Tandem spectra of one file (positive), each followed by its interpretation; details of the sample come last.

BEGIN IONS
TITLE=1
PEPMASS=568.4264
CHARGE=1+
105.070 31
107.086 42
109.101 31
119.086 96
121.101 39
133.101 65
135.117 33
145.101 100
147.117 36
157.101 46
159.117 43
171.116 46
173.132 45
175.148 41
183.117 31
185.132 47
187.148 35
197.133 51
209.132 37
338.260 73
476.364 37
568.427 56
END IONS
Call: Low-mass fragments fit 173.132 C13H17+, 171.116 C13H15+, 159.117 C12H15+, 157.101 C12H13+, 147.117 C11H15+, 145.101 C11H13+, 135.117 C10H15+, 133.101 C10H13+, 121.101 C9H13+, 119.086 C9H11+, 109.101 C8H13+, 107.086 C8H11+, 105.070 C8H9+. Formula candidates: C38H54N3O+, score 0.16. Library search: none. Elutes at 448 s.

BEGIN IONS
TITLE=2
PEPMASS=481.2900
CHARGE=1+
70.029 100 C3H4NO+
82.939 5
88.040 12 C3H6NO2+
116.034 11 C4H6NO3+
116.873 5
134.045 15 C4H8NO4+
140.070 53 C7H10NO2+
184.060 11 C8H10NO4+
330.242 12 C21H32NO2+ (C4H9NO5 lost)
331.223 5 C16H31N2O5+ (C9H10O2 lost)
334.950 10
334.985 14
335.024 6
347.126 6
348.253 48 C21H34NO3+ (C4H7NO4 lost)
366.223 8
366.264 54 C21H36NO4+ (C4H5NO3 lost)
435.281 9
447.653 5
463.279 24 C25H39N2O6+ (H2O lost)
481.291 92 precursor
END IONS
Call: Ion C25H41N2O7+, likely [M+H]+ of C25H40N2O7; structure open. Likely class: Carboxylic acids and derivatives. Elutes at 431 s.

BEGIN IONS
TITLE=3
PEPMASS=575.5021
81.070 14 C6H9+
83.086 9 C6H11+
85.102 5 C6H13+
95.086 19 C7H11+
97.101 6 C7H13+
107.086 3 C8H11+
109.101 10 C8H13+
123.117 9 C9H15+
133.101 3 C10H13+
136.039 4
140.016 3
149.132 3 C11H17+
211.071 27
239.236 5 C16H31O+
243.043 20
245.226 3 C18H29+
263.237 7 C18H31O+
345.151 7
347.166 12
365.177 5
557.230 5
575.502 100 precursor
END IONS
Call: Ion formula probably C37H67O4+. This scan alone may not settle the call. Elutes at 435 s.

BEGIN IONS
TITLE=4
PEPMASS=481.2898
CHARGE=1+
70.029 100 C3H4NO+
74.024 6 C2H4NO2+
88.040 15 C3H6NO2+
95.086 3
109.101 3
116.034 9 C4H6NO3+
134.045 14 C4H8NO4+
140.070 47 C7H10NO2+
184.060 11 C8H10NO4+
330.242 6 C21H32NO2+ (C4H9NO5 lost)
348.253 52 C21H34NO3+ (C4H7NO4 lost)
366.263 45 C21H36NO4+ (C4H5NO3 lost)
417.279 2
435.285 13 C24H39N2O5+ (CH2O2 lost)
463.279 25 C25H39N2O6+ (H2O lost)
481.290 96 precursor
END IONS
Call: Ion C25H41N2O7+, likely [M+H]+ of C25H40N2O7; structure open. Likely class: Carboxylic acids and derivatives. Elutes at 445 s.

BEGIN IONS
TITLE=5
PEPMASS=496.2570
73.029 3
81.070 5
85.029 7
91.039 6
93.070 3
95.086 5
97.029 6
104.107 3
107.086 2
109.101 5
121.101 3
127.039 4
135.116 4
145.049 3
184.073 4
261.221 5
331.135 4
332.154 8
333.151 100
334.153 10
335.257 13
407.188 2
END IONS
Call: Low-mass fragments fit 97.029 C5H5O2+, 91.039 C3H7O3+, 85.029 C4H5O2+, 81.070 C6H9+. No formula scored well. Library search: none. Elutes at 438 s.

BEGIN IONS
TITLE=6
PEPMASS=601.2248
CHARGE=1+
227.052 3
271.042 5 C9H12NaO8+
353.172 73 C20H26NaO4+
515.224 24 C26H36NaO9+ (C3H2O3 lost)
557.235 61 C28H38NaO10+ (CO2 lost)
601.224 100 precursor
END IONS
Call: Ion C29H38NaO12+, likely [M+Na]+ of C29H38O12; structure open. Likely class: Prenol lipids. This scan alone may not settle the call. Elutes at 400 s.

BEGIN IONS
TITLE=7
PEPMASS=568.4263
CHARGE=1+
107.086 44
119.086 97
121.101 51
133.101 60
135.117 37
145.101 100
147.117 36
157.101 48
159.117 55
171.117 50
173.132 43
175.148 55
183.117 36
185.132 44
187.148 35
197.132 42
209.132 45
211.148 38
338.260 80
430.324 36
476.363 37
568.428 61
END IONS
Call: Low-mass fragments fit 173.132 C13H17+, 171.117 C13H15+, 159.117 C12H15+, 157.101 C12H13+, 147.117 C11H15+, 145.101 C11H13+, 135.117 C10H15+, 133.101 C10H13+, 121.101 C9H13+, 119.086 C9H11+, 107.086 C8H11+. Formula candidates: C38H54N3O+, score 0.15. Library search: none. Elutes at 445 s.

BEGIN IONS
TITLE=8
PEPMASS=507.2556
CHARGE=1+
147.077 8 C8H12NaO+
149.094 3
165.088 3
175.073 10 C9H12NaO2+
257.151 34 C15H22NaO2+
259.166 9 C15H24NaO2+
271.079 6 C10H16NaO7+
273.094 33 C10H18NaO7+
334.888 4
334.926 3
397.183 100 C18H30NaO8+ (C7H10O lost)
507.257 32 precursor
END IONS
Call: Ion formula probably C25H40NaO9+. Elutes at 417 s.

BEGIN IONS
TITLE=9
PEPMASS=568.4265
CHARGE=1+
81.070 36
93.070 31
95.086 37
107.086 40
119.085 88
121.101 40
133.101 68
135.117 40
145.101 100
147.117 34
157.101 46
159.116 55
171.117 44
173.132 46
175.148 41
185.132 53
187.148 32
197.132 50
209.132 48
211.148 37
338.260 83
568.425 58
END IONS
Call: Low-mass fragments fit 173.132 C13H17+, 171.117 C13H15+, 159.116 C12H15+, 157.101 C12H13+, 147.117 C11H15+, 145.101 C11H13+, 135.117 C10H15+, 133.101 C10H13+, 121.101 C9H13+, 119.085 C9H11+, 107.086 C8H11+, 95.086 C7H11+, 93.070 C7H9+, 81.070 C6H9+. Formula candidates: C38H54N3O+, score 0.14. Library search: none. Elutes at 444 s.

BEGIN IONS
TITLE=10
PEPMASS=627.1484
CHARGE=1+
123.044 4 C7H7O2+
143.049 5 C10H7O+
160.051 3
161.060 36 C10H9O2+
163.039 100 C9H7O3+
192.004 3
205.050 14 C11H9O4+
265.049 4 C16H9O4+
267.064 12 C16H11O4+
268.072 16 C16H12O4+•
269.081 12 C16H13O4+
283.061 6 C16H11O5+
285.075 5 C16H13O5+
295.059 25 C17H11O5+
313.069 18 C17H13O6+
314.077 8
321.077 5 C19H13O5+
347.053 6 C20H11O6+
400.789 4
429.096 16 C25H17O7+ (C9H10O5 lost)
447.105 14 C25H19O8+ (C9H8O4 lost)
556.412 3
END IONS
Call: Ion formula probably C34H27O12+. Elutes at 436 s.

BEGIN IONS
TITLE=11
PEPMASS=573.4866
81.070 9 C6H9+
83.086 6 C6H11+
85.102 4 C6H13+
93.070 6 C7H9+
95.086 10 C7H11+
97.102 5 C7H13+
107.086 5 C8H11+
109.101 8 C8H13+
111.117 3 C8H15+
121.101 6 C9H13+
123.117 4 C9H15+
133.101 4 C10H13+
135.117 4 C10H15+
137.132 2 C10H17+
147.116 3 C11H15+
161.132 3 C12H17+
239.237 3 C16H31O+
243.210 4 C18H27+
261.221 7 C18H29O+
313.273 14 C19H37O3+
317.247 6 C21H33O2+
573.487 100 precursor
END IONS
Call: Ion formula probably C37H65O4+. Elutes at 435 s.

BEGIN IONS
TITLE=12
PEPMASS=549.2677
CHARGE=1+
69.034 14 C4H5O+
81.034 10 C5H5O+
85.029 57 C4H5O2+
87.008 10 C3H3O3+
97.029 12 C5H5O2+
99.044 8 C5H7O2+
105.018 27 C3H5O4+
109.029 27 C6H5O2+
123.117 22 C9H15+
127.039 63 C6H7O3+
145.049 29 C6H9O4+
159.028 16 C6H7O5+
165.091 28 C10H13O2+
189.039 7 C7H9O6+
191.106 11 C12H15O2+
201.163 6 C15H21+
205.122 100 C13H17O2+
217.122 16 C14H17O2+
231.049 20 C9H11O7+
299.200 10 C20H27O2+
301.216 96 C20H29O2+
453.176 8 C22H29O10+ (C7H12 lost)
END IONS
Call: Composition C29H41O10+; not identified further. This scan alone may not settle the call. Elutes at 421 s.

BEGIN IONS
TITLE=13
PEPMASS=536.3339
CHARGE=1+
86.097 5 C5H12N+
104.107 67 C5H14NO+
167.054 3
184.073 100 C5H15NO4P+
299.061 13
415.036 2
500.313 5 C26H47NO6P+ (2 H2O lost)
518.324 45 C26H49NO7P+ (H2O lost)
END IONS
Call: A weak lead: LPC 18:2;O, C26H50NO8P, [M+H]+. Elutes at 408 s.

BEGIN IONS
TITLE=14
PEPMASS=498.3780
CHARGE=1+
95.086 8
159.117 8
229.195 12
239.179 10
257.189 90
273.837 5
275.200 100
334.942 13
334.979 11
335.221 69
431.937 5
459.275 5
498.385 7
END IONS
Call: Low-mass fragments fit 159.117 C12H15+, 95.086 C7H11+. No formula scored well. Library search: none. Elutes at 426 s.

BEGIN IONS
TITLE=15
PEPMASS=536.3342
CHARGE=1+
63.972 4
67.015 4
104.107 88 C5H14NO+
149.045 6 C5H9O5+
167.055 7
184.073 100 C5H15NO4P+
208.887 4
299.062 27
412.728 5
415.037 6
472.123 4
474.716 5
500.312 8 C26H47NO6P+ (2 H2O lost)
503.108 6
515.532 6
518.324 59 C26H49NO7P+ (H2O lost)
END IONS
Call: A weak lead: LPC 18:2;O, C26H50NO8P, [M+H]+. Elutes at 415 s.

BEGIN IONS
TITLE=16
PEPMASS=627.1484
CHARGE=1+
145.028 4 C9H5O2+
161.060 15 C10H9O2+
163.039 100 C9H7O3+
205.049 5 C11H9O4+
249.054 4
251.070 3
265.047 2
267.064 10 C16H11O4+
268.072 9
269.081 8 C16H13O4+
283.059 3
285.075 3
295.060 12 C17H11O5+
313.071 12 C17H13O6+
314.077 2
319.096 2
345.074 3
347.055 5 C20H11O6+
427.115 4
429.097 7 C25H17O7+ (C9H10O5 lost)
447.108 11 C25H19O8+ (C9H8O4 lost)
471.108 3
END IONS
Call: Ion formula probably C34H27O12+. Elutes at 434 s.

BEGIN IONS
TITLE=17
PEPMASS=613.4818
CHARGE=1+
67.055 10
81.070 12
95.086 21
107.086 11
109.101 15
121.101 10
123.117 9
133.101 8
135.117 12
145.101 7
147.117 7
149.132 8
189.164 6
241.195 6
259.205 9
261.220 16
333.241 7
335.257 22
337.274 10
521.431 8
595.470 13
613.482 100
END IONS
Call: Mass differences fit H2O to 595.470. Formula candidates: C39H65O5+, score 0.81; C34H65N2O7+, score 0.14. The first would be C39H64O5 as [M+H]+. If C39H65O5+: main product ions: 595.470 C39H63O4+, 337.274 C21H37O3+, 335.257 C21H35O3+, 333.241 C21H33O3+, 261.220 C18H29O+, 259.205 C18H27O+, 241.195 C18H25+, 189.164 C14H21+, 149.132 C11H17+, 147.117 C11H15+, 145.101 C11H13+, 135.117 C10H15+, 133.101 C10H13+, 123.117 C9H15+, 121.101 C9H13+, 109.101 C8H13+, 107.086 C8H11+, 95.086 C7H11+, 81.070 C6H9+, 67.055 C5H7+. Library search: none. Elutes at 406 s.

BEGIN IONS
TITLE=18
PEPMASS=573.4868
81.070 11 C6H9+
83.086 8 C6H11+
85.101 5 C6H13+
93.070 7 C7H9+
95.086 12 C7H11+
97.101 7 C7H13+
107.086 6 C8H11+
109.101 7 C8H13+
111.117 2 C8H15+
119.085 3 C9H11+
121.101 6 C9H13+
123.117 4 C9H15+
131.086 2 C10H11+
133.101 2 C10H13+
135.116 5 C10H15+
149.133 2 C11H17+
239.236 4 C16H31O+
261.221 6 C18H29O+
313.272 14 C19H37O3+
317.248 6 C21H33O2+
334.996 2
573.487 100 precursor
END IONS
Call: Ion formula probably C37H65O4+. Elutes at 437 s.

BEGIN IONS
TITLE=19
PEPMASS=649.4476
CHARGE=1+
59.050 3
131.107 5 C7H15O2+
177.088 89 C9H14NaO2+
193.119 34 C10H18NaO2+
207.099 50 C10H16NaO3+
223.130 100 C11H20NaO3+
251.124 2
253.140 61 C12H22NaO4+
269.171 9 C13H26NaO4+
283.151 5 C13H24NaO5+
297.166 2
299.182 9 C14H28NaO5+
339.214 2
369.223 5 C18H34NaO6+
END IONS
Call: Ion formula probably C39H62NaO6+. Another ion of the same compound would help confirm this. Elutes at 449 s.

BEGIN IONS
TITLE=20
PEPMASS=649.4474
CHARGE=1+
59.050 4
131.107 4
177.088 86 C9H14NaO2+
193.119 35 C10H18NaO2+
207.099 49 C10H16NaO3+
223.130 100 C11H20NaO3+
251.126 2
253.140 61 C12H22NaO4+
269.172 8 C13H26NaO4+
283.152 5 C13H24NaO5+
297.168 2
299.182 9 C14H28NaO5+
339.212 2
369.224 3
END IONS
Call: Ion formula probably C39H62NaO6+. Another ion of the same compound would help confirm this. Elutes at 448 s.

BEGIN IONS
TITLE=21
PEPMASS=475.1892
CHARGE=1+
112.039 8 C5H6NO2+
136.039 24 C7H6NO2+
142.032 7 C6H8NOS+
161.059 5 C10H9O2+
163.039 7 C9H7O3+
170.027 8 C7H8NO2S+
175.075 4 C11H11O2+
193.060 18 C9H9N2O3+
203.142 10 C14H19O+
211.071 8 C9H11N2O4+
213.128 4 C15H17O+
231.138 100 C15H19O2+
261.095 5 C15H17O2S+
261.130 52 C16H21OS+
263.110 65 C15H19O2S+
265.126 13 C15H21O2S+
287.110 18 C17H19O2S+ (C7H12N2O4 lost)
289.125 10 C17H21O2S+ (C7H10N2O4 lost)
372.162 52 C21H26NO3S+ (C3H5NO3 lost)
400.155 3
401.228 6
475.191 16 precursor
END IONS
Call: Ion formula probably C24H31N2O6S+. Elutes at 401 s.

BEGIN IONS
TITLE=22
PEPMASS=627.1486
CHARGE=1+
103.000 2
123.044 3
155.880 2
161.059 10 C10H9O2+
163.039 100 C9H7O3+
205.049 5 C11H9O4+
223.075 3
267.065 7 C16H11O4+
268.073 6
283.060 3
285.073 3
295.060 18 C17H11O5+
313.070 11 C17H13O6+
334.926 5
334.963 6
335.000 3
429.094 3
447.106 15 C25H19O8+ (C9H8O4 lost)
471.109 3
END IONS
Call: Ion formula probably C34H27O12+. Elutes at 424 s.

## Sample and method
Species: Thymus praecox
Instrument: Orbitrap Fusion
Material: stem
Setting: botanical garden, adult live plants
Project: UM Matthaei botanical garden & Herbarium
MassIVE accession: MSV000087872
